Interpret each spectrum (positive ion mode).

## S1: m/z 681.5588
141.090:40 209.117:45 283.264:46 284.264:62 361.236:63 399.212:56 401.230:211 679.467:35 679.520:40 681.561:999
No annotation. Eluted at 9.3 min.

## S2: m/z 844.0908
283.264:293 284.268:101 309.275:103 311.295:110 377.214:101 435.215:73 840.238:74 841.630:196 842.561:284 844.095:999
Unassigned. Eluted at 9.9 min.

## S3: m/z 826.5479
133.085:108[C6H13O3+] 166.091:104 177.112:84[C8H17O4+] 227.128:94[C12H19O4+] 239.236:81[C16H31O+] 256.239:72 283.264:999 284.267:199 311.295:84[C20H39O2+] 375.199:72[C18H31O8+]
Tentatively the lipid PI 32:1 (C41H77O13P, [M+NH4]+). This scan alone may not settle the call. Eluted at 8.2 min.

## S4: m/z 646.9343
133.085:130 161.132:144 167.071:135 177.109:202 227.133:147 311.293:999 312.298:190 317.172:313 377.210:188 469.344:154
Unknown. Eluted at 7.8 min.

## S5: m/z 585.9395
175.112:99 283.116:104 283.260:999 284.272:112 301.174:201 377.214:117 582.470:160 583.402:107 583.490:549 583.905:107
Unassigned. Eluted at 9.6 min.

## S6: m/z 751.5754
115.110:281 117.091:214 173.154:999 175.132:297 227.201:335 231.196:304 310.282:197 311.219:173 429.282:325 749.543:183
Low-mass fragments fit 173.154 C10H21O2+, 117.091 C6H13O2+. Eluted at 9.3 min.

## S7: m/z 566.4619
105.069:85[C8H9+] 282.279:506[C18H36NO+] 283.272:120 299.304:81 309.328:104 310.312:277[C20H40NO+] 311.296:999[C20H39O2+] 312.299:412 327.343:101 564.392:74
Best ion formula, uncertain: C30H64NO8+. Eluted at 8.1 min.

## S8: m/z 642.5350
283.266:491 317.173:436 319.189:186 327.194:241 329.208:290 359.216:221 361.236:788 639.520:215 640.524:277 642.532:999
No annotation. Eluted at 9.7 min.

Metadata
Organism or sample type: Homo sapiens
Instrument: maXis
Study design: Skin swab metabolomics from transplant recipients on immunosuppressant therapy. Swabs were taken from face, hand and axilla at two visits (clinic ). The design supports comparing body sites within the same subjects.
Side: Right
Time: lab visit
Material: hand skin swab
Treatment: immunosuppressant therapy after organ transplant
Extract: methanol 100%
Method: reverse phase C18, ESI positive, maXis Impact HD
Clinical group: transplant recipients, chronic illness
Project: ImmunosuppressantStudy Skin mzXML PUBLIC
